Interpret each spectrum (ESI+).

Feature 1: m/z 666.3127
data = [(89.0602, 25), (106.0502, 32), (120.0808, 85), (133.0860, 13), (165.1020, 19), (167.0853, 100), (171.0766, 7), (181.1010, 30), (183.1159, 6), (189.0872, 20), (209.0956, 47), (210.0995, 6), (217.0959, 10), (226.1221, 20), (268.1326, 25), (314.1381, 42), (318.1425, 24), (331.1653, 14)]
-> Fragments with one fitting formula: 171.0766 C7H11N2O3+, 133.0860 C6H13O3+, 120.0808 C8H10N+, 106.0502 C3H8NO3+, 89.0602 C4H9O2+. Often a marker: 120.0808 (phenylalanine immonium), 89.0602 (polyethylene glycol unit); isomers are possible. RT = 526 s

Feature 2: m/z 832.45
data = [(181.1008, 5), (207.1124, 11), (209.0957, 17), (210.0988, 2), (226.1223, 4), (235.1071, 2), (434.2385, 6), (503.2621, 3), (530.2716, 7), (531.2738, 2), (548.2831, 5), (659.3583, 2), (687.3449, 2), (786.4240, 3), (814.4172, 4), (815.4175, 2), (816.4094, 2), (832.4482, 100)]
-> No confident match or formula. RT = 524 s

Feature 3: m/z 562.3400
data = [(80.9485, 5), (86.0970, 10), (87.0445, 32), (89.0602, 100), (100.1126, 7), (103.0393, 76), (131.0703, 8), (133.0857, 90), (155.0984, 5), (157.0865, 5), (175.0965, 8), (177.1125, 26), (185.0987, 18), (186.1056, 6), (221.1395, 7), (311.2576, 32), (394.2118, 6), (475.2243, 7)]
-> Fragments with one fitting formula: 157.0865 C8H13O3+, 131.0703 C6H11O3+, 103.0393 C4H7O3+, 100.1126 C6H14N+, 89.0602 C4H9O2+, 87.0445 C4H7O2+, 86.0970 C5H12N+. Often a marker: 89.0602 (polyethylene glycol unit); isomers are possible. RT = 511 s

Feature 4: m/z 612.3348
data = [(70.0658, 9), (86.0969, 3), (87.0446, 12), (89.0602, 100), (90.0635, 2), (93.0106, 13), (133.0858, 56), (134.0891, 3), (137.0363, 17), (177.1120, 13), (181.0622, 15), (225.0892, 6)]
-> Fragments with one fitting formula: 89.0602 C4H9O2+, 87.0446 C4H7O2+, 70.0658 C4H8N+. Often a marker: 89.0602 (polyethylene glycol unit); isomers are possible. RT = 506 s

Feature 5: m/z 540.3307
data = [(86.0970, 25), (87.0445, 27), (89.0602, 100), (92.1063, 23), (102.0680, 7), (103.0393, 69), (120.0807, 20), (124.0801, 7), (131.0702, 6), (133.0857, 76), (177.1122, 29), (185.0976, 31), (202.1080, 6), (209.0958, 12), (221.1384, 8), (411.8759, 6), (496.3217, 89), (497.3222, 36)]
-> Fragments with one fitting formula: 120.0807 C8H10N+, 103.0393 C4H7O3+, 89.0602 C4H9O2+, 87.0445 C4H7O2+, 86.0970 C5H12N+. Often a marker: 120.0807 (phenylalanine immonium), 89.0602 (polyethylene glycol unit), 86.0970 (leucine or isoleucine immonium); isomers are possible. RT = 510 s

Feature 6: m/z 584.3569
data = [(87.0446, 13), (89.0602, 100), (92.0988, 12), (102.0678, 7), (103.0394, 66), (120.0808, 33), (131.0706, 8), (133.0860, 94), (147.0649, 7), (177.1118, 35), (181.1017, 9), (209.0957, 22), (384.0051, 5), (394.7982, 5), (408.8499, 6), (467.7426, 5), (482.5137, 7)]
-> Fragments with one fitting formula: 133.0860 C6H13O3+, 131.0706 C6H11O3+, 120.0808 C8H10N+, 103.0394 C4H7O3+, 89.0602 C4H9O2+, 87.0446 C4H7O2+. Often a marker: 133.0860 (polyethylene glycol unit), 120.0808 (phenylalanine immonium), 89.0602 (polyethylene glycol unit); isomers are possible. RT = 514 s

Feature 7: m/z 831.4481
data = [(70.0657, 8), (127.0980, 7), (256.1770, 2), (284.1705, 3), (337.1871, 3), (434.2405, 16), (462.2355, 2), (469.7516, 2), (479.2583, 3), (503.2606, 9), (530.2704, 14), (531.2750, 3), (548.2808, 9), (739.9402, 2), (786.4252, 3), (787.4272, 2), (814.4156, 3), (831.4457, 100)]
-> Fragments with one fitting formula: 127.0980 C5H11N4+, 70.0657 C4H8N+. Often a marker: 70.0657 (proline immonium); isomers are possible. RT = 513 s

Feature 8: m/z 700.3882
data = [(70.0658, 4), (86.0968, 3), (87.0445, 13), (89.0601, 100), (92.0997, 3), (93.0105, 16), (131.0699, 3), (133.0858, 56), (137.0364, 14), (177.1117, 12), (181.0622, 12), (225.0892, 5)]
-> Fragments with one fitting formula: 89.0601 C4H9O2+, 87.0445 C4H7O2+. Often a marker: 89.0601 (polyethylene glycol unit); isomers are possible. RT = 514 s

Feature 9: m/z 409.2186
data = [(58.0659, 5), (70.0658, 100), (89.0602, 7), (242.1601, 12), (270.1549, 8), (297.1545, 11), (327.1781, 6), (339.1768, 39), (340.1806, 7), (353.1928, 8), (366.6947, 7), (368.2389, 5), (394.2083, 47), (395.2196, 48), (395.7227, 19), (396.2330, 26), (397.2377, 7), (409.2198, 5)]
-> Fragments with one fitting formula: 89.0602 C4H9O2+, 70.0658 C4H8N+, 58.0659 C3H8N+. Often a marker: 70.0658 (proline immonium); isomers are possible. RT = 523 s

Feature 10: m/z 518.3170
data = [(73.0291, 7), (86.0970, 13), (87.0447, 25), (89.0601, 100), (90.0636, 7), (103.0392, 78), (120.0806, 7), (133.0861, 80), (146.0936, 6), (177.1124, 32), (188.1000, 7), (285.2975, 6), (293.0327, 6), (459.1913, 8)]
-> Fragments with one fitting formula: 133.0861 C6H13O3+, 120.0806 C8H10N+, 103.0392 C4H7O3+, 89.0601 C4H9O2+, 87.0447 C4H7O2+, 86.0970 C5H12N+, 73.0291 C3H5O2+. Often a marker: 133.0861 (polyethylene glycol unit), 89.0601 (polyethylene glycol unit); isomers are possible. RT = 508 s

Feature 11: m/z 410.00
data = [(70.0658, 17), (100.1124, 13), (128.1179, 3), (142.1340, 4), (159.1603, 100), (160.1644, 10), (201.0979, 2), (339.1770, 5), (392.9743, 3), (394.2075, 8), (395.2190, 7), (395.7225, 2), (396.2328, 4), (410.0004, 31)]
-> Fragments with one fitting formula: 159.1603 C7H19N4+, 100.1124 C6H14N+, 70.0658 C4H8N+. Often a marker: 70.0658 (proline immonium); isomers are possible. RT = 528 s

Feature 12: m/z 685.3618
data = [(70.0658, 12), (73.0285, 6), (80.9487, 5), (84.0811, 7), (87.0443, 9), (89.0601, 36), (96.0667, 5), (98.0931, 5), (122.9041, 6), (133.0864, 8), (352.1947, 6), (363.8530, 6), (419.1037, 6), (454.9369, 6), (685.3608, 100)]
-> Fragments with one fitting formula: 133.0864 C6H13O3+, 89.0601 C4H9O2+, 87.0443 C4H7O2+, 84.0811 C5H10N+, 73.0285 C3H5O2+, 70.0658 C4H8N+. Often a marker: 133.0864 (polyethylene glycol unit), 89.0601 (polyethylene glycol unit), 84.0811 (lysine or pipecolate immonium); isomers are possible. RT = 508 s

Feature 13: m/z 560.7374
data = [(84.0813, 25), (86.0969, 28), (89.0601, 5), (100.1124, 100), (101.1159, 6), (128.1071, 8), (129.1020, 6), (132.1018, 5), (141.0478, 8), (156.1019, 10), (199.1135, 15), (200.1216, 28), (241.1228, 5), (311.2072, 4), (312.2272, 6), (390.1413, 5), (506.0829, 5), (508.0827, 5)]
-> Fragments with one fitting formula: 128.1071 C7H14NO+, 100.1124 C6H14N+, 89.0601 C4H9O2+, 86.0969 C5H12N+, 84.0813 C5H10N+. Often a marker: 86.0969 (leucine or isoleucine immonium), 84.0813 (lysine or pipecolate immonium); isomers are possible. RT = 523 s

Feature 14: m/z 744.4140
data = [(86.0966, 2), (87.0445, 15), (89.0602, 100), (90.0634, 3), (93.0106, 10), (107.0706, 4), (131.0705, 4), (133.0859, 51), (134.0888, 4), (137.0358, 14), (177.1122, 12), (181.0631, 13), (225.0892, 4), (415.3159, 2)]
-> Fragments with one fitting formula: 89.0602 C4H9O2+, 87.0445 C4H7O2+. Often a marker: 89.0602 (polyethylene glycol unit); isomers are possible. RT = 518 s

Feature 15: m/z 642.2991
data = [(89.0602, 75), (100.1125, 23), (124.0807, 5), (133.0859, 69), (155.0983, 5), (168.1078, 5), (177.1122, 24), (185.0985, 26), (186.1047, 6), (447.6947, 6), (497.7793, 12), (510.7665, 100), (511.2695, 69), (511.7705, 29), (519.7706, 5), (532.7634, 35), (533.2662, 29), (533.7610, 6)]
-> Fragments with one fitting formula: 100.1125 C6H14N+, 89.0602 C4H9O2+. Often a marker: 89.0602 (polyethylene glycol unit); isomers are possible. RT = 511 s

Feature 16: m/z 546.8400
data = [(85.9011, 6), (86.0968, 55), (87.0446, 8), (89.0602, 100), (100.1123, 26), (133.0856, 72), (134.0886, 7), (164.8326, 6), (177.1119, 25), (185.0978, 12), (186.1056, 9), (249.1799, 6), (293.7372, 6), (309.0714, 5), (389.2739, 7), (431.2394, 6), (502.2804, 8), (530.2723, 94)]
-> Fragments with one fitting formula: 100.1123 C6H14N+, 89.0602 C4H9O2+, 87.0446 C4H7O2+, 86.0968 C5H12N+. Often a marker: 89.0602 (polyethylene glycol unit), 86.0968 (leucine or isoleucine immonium); isomers are possible. RT = 506 s

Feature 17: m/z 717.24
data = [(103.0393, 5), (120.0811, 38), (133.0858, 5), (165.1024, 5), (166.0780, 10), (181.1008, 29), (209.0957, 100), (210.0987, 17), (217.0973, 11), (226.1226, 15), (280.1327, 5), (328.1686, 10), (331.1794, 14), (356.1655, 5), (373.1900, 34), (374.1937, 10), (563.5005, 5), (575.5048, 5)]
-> Fragments with one fitting formula: 165.1024 C9H13N2O+, 120.0811 C8H10N+. Often a marker: 120.0811 (phenylalanine immonium); isomers are possible. RT = 527 s

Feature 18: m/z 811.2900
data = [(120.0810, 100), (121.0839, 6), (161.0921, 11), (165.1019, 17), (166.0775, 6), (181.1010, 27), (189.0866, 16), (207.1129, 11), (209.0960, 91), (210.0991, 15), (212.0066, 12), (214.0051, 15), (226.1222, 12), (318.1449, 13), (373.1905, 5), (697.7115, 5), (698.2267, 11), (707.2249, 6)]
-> Fragments with one fitting formula: 161.0921 C6H13N2O3+, 120.0810 C8H10N+. Often a marker: 120.0810 (phenylalanine immonium); isomers are possible. RT = 521 s

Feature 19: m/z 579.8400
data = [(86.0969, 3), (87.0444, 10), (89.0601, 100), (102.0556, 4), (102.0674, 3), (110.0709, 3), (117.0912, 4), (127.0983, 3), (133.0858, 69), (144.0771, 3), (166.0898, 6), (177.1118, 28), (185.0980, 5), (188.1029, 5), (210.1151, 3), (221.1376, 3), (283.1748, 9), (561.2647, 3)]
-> Fragments with one fitting formula: 89.0601 C4H9O2+, 87.0444 C4H7O2+. Often a marker: 89.0601 (polyethylene glycol unit); isomers are possible. RT = 506 s

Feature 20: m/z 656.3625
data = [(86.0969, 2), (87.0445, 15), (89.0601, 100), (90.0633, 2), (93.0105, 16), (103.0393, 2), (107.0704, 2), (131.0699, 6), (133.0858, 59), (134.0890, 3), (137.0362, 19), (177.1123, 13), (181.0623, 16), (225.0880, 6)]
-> Fragments with one fitting formula: 89.0601 C4H9O2+, 87.0445 C4H7O2+. Often a marker: 89.0601 (polyethylene glycol unit); isomers are possible. RT = 510 s

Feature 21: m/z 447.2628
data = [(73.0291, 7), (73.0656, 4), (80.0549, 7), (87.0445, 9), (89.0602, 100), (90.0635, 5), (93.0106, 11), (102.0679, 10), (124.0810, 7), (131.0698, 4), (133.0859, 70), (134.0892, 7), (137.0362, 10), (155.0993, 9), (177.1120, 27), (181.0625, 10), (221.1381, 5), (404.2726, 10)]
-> Fragments with one fitting formula: 89.0602 C4H9O2+, 87.0445 C4H7O2+, 73.0291 C3H5O2+. Often a marker: 89.0602 (polyethylene glycol unit); isomers are possible. RT = 529 s

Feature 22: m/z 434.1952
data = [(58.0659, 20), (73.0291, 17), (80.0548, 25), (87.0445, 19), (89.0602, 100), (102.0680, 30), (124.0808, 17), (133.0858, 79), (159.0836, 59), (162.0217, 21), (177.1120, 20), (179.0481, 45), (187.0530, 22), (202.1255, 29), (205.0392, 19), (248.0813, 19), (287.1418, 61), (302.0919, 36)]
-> Fragments with one fitting formula: 89.0602 C4H9O2+, 87.0445 C4H7O2+, 73.0291 C3H5O2+, 58.0659 C3H8N+. Often a marker: 89.0602 (polyethylene glycol unit); isomers are possible. RT = 514 s

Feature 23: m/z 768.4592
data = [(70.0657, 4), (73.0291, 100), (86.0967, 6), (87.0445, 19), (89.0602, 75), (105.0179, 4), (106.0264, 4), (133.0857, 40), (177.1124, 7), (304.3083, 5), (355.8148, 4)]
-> Fragments with one fitting formula: 89.0602 C4H9O2+, 87.0445 C4H7O2+, 86.0967 C5H12N+, 73.0291 C3H5O2+. Often a marker: 89.0602 (polyethylene glycol unit); isomers are possible. RT = 512 s

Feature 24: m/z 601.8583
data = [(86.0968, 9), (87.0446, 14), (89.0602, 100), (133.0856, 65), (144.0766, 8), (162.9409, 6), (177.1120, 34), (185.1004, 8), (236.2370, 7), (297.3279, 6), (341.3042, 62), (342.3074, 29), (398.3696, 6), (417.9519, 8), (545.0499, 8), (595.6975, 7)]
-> Fragments with one fitting formula: 144.0766 C5H10N3O2+, 89.0602 C4H9O2+, 87.0446 C4H7O2+, 86.0968 C5H12N+. Often a marker: 89.0602 (polyethylene glycol unit); isomers are possible. RT = 510 s

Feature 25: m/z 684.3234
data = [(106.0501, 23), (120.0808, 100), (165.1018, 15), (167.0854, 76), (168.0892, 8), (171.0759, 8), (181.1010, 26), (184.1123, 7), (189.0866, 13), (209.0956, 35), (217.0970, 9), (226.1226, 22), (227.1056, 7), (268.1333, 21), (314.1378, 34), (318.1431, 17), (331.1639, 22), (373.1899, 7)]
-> Fragments with one fitting formula: 120.0808 C8H10N+, 106.0501 C3H8NO3+. Often a marker: 120.0808 (phenylalanine immonium); isomers are possible. RT = 525 s

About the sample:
Sample origin: Theonella swinhoei
Instrument: Q Exactive
Preparation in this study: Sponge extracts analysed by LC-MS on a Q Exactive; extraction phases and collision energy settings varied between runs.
Title: Theonella swinhoei (white chemotype)
